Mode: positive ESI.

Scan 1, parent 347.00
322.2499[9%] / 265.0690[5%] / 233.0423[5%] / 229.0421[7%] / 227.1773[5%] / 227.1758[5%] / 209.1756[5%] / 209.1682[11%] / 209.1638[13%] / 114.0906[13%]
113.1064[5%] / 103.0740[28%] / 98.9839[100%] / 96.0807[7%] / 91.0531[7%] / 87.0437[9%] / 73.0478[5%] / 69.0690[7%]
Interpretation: Fragments with one fitting formula: 96.0807 C6H10N+, 87.0437 C4H7O2+. It comes off at 362 s.

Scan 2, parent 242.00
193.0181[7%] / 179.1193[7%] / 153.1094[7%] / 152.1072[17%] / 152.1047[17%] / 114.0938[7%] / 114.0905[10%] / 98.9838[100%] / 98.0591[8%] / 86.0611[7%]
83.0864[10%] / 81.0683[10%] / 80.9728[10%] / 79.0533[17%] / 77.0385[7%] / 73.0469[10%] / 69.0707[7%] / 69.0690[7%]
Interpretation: Not annotated. It comes off at 365 s.

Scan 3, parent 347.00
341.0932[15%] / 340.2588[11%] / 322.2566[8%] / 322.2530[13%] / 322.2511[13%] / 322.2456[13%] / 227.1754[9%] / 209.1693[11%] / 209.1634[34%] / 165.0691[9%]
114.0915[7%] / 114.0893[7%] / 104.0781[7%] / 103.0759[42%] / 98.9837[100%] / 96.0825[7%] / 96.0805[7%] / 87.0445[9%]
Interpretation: Fragments with one fitting formula: 114.0915 C6H12NO+, 103.0759 C5H11O2+, 96.0805 C6H10N+, 87.0445 C4H7O2+. It comes off at 358 s.

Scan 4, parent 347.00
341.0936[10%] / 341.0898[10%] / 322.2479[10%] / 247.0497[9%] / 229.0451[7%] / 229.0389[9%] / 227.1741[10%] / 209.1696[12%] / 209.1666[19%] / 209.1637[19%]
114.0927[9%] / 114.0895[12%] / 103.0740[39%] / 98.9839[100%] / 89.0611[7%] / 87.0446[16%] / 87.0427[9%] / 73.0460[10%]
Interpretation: Fragments with one fitting formula: 87.0446 C4H7O2+. It comes off at 362 s.

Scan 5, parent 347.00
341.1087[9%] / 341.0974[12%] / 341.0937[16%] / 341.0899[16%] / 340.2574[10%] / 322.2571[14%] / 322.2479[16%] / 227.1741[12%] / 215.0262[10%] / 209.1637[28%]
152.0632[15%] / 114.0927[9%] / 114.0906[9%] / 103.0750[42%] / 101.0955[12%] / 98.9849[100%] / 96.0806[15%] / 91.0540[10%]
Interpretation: Fragments with one fitting formula: 103.0750 C5H11O2+, 96.0806 C6H10N+, 91.0540 C7H7+. It comes off at 362 s.

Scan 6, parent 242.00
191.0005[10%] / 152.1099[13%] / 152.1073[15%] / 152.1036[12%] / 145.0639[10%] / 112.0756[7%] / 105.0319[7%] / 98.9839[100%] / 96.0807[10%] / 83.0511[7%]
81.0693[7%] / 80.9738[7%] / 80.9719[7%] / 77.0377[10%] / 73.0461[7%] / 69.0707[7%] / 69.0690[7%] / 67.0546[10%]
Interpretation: No confident match or formula. It comes off at 364 s.

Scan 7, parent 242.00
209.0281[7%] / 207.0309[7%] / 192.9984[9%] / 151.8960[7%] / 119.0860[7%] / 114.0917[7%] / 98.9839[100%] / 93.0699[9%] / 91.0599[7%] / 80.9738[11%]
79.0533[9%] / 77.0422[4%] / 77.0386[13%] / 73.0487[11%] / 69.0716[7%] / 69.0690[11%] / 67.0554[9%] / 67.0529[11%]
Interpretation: No confident match or formula. It comes off at 362 s.

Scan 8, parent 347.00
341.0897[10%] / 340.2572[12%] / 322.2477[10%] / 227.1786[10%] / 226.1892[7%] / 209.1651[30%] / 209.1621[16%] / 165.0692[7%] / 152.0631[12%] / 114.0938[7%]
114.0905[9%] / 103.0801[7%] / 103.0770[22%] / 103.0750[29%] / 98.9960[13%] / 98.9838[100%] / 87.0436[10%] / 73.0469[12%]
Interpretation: Fragments with one fitting formula: 103.0750 C5H11O2+. It comes off at 360 s.

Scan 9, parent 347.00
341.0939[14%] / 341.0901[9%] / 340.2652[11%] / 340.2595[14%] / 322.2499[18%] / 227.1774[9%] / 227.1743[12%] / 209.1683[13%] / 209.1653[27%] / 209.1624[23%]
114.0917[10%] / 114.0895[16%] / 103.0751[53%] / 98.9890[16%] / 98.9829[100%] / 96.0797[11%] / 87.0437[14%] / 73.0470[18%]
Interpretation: Fragments with one fitting formula: 114.0917 C6H12NO+, 103.0751 C5H11O2+, 87.0437 C4H7O2+. It comes off at 361 s.

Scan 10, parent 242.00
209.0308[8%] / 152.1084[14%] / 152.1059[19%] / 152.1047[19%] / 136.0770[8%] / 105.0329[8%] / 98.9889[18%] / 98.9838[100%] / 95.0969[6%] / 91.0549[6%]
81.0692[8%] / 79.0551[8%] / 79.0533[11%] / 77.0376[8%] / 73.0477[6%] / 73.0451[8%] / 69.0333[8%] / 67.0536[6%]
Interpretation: No annotation. It comes off at 364 s.

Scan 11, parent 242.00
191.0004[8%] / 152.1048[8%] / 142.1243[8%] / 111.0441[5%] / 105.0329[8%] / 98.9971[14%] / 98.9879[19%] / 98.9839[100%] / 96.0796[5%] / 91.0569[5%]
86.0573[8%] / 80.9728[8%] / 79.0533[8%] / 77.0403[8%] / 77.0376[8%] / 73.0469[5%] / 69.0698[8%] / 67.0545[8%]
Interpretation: No annotation. It comes off at 363 s.

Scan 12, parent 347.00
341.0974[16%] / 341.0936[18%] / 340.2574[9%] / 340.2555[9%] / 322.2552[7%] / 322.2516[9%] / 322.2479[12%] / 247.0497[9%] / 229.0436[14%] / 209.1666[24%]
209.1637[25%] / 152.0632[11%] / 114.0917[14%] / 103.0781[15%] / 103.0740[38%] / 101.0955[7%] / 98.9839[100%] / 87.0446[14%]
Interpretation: Fragments with one fitting formula: 114.0917 C6H12NO+, 87.0446 C4H7O2+. It comes off at 363 s.

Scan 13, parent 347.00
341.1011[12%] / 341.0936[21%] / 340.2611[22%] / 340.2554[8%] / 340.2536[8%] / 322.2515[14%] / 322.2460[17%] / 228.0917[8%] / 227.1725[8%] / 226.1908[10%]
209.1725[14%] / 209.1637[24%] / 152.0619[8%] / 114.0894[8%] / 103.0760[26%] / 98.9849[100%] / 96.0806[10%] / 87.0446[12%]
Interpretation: Fragments with one fitting formula: 96.0806 C6H10N+, 87.0446 C4H7O2+. It comes off at 359 s.

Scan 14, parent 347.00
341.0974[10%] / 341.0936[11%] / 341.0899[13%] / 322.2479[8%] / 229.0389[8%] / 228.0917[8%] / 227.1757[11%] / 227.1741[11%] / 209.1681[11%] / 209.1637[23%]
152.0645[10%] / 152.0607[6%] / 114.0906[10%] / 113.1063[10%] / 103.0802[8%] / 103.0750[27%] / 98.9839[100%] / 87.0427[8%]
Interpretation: Fragments with one fitting formula: 103.0750 C5H11O2+. It comes off at 361 s.

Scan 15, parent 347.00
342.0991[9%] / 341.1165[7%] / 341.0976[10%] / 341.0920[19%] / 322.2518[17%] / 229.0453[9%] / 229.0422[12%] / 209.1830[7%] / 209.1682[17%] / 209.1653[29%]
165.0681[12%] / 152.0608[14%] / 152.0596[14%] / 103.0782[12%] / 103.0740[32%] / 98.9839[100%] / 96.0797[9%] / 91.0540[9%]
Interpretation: Fragments with one fitting formula: 91.0540 C7H7+. It comes off at 364 s.

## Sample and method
Run type: blank
Method: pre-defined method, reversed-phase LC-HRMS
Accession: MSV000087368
